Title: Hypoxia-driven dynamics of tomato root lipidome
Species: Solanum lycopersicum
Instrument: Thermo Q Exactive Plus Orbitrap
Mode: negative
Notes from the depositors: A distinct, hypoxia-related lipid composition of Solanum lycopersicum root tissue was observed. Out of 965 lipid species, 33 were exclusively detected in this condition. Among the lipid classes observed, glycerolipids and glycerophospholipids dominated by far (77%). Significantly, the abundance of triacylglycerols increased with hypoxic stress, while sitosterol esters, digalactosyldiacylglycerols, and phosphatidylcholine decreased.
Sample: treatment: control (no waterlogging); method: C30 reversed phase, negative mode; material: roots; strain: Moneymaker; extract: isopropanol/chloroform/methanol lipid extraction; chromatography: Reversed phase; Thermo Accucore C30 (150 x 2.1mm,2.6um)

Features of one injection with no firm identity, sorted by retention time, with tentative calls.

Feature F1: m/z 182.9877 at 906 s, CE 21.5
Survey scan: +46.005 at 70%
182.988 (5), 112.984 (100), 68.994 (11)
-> Reads as inorganic or metal-containing ion. This scan alone may not settle the call.

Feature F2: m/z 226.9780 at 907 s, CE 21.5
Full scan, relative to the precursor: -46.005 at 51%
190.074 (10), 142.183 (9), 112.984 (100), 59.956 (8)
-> Reads as inorganic or metal-containing ion.

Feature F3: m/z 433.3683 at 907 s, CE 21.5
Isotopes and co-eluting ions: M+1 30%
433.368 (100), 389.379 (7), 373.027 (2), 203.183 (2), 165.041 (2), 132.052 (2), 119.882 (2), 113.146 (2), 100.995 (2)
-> Neutral losses: CO2 to 389.379. Tentative composition C28H49O3-.

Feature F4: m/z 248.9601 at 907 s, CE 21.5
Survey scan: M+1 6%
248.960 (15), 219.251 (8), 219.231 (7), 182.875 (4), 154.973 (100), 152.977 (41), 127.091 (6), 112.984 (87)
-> Reads as inorganic or metal-containing ion.

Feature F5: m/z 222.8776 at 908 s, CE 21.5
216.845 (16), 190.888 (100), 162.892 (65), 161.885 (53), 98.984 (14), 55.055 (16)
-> Reads as inorganic or metal-containing ion.

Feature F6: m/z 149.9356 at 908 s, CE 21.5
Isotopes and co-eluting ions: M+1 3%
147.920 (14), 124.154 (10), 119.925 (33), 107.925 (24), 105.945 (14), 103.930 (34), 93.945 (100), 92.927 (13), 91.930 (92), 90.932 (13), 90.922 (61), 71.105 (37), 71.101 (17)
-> Reads as inorganic or metal-containing ion.

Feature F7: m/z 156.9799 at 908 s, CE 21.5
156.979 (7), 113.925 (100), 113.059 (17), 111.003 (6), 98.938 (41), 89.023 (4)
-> Reads as inorganic or metal-containing ion.

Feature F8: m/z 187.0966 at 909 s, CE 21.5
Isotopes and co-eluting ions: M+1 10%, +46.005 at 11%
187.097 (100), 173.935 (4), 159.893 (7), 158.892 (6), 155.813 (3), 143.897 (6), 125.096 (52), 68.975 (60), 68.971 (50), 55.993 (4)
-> Reads as inorganic or metal-containing ion. This scan alone may not settle the call.

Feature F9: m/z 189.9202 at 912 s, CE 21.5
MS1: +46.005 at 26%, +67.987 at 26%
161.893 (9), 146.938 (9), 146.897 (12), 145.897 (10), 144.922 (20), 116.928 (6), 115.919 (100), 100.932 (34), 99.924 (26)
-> Reads as inorganic or metal-containing ion.

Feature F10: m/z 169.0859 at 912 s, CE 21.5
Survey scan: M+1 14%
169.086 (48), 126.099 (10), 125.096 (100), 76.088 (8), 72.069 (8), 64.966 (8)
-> Neutral losses: CO2 to 125.096. No formula scored well. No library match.

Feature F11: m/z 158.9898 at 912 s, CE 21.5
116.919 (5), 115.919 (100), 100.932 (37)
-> Reads as inorganic or metal-containing ion. The spectrum may be mixed.

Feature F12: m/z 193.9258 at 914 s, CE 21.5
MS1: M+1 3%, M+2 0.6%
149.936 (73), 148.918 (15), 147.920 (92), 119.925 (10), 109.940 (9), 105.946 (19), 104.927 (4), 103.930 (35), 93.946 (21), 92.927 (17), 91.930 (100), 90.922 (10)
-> Reads as inorganic or metal-containing ion.

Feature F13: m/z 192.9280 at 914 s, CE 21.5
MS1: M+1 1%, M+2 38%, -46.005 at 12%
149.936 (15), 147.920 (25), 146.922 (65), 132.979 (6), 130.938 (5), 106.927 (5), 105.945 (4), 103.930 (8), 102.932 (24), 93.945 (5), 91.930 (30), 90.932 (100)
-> Reads as inorganic or metal-containing ion.

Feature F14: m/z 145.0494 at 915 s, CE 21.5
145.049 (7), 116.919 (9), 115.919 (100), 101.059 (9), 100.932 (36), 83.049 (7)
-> Reads as inorganic or metal-containing ion. The spectrum may be mixed.

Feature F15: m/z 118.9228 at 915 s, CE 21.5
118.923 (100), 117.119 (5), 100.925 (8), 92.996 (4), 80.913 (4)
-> Reads as inorganic or metal-containing ion. This scan alone may not settle the call. The spectrum may be mixed.

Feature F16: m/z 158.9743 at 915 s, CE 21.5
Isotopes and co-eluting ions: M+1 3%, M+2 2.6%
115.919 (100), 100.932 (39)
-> Reads as inorganic or metal-containing ion.

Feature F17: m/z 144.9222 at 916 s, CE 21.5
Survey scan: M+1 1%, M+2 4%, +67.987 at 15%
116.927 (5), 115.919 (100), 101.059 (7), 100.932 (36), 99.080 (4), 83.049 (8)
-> Reads as inorganic or metal-containing ion.

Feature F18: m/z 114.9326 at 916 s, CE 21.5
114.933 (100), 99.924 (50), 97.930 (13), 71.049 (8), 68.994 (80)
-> Reads as inorganic or metal-containing ion. This scan alone may not settle the call. The spectrum may be mixed.

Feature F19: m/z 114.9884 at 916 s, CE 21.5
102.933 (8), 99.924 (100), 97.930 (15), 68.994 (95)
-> Reads as inorganic or metal-containing ion. This scan alone may not settle the call. The spectrum may be mixed.

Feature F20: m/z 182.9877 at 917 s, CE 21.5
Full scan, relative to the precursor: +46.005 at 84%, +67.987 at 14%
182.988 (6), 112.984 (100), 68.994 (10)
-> Reads as inorganic or metal-containing ion. This scan alone may not settle the call.

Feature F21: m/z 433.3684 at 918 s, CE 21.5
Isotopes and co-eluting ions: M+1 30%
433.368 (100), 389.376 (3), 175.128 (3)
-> The ion is C28H49O3-. This scan alone may not settle the call.

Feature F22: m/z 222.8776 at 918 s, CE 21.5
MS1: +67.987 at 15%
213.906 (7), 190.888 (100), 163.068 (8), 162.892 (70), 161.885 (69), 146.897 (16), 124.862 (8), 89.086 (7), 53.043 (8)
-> Reads as inorganic or metal-containing ion.

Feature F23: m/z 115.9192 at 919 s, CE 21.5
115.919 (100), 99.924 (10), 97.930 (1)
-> Reads as inorganic or metal-containing ion. This scan alone may not settle the call.

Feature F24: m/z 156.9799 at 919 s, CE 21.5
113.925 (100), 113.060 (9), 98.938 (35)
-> Reads as inorganic or metal-containing ion.

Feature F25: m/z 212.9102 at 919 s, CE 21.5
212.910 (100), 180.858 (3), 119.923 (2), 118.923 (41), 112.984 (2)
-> Reads as inorganic or metal-containing ion.

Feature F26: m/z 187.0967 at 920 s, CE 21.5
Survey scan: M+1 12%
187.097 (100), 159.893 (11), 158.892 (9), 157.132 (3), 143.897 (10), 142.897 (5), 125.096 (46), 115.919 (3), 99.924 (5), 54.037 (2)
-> Reads as inorganic or metal-containing ion. This scan alone may not settle the call.

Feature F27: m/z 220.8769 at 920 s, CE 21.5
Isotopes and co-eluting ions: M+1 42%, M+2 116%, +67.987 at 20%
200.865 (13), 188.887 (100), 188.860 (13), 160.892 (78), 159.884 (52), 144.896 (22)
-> Reads as inorganic or metal-containing ion.

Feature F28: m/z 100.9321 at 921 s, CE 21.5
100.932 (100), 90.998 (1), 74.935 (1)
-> Reads as inorganic or metal-containing ion. This scan alone may not settle the call.

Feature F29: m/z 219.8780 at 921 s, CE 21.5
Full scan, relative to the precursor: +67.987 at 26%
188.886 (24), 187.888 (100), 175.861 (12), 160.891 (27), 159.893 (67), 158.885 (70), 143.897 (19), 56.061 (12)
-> Reads as inorganic or metal-containing ion.
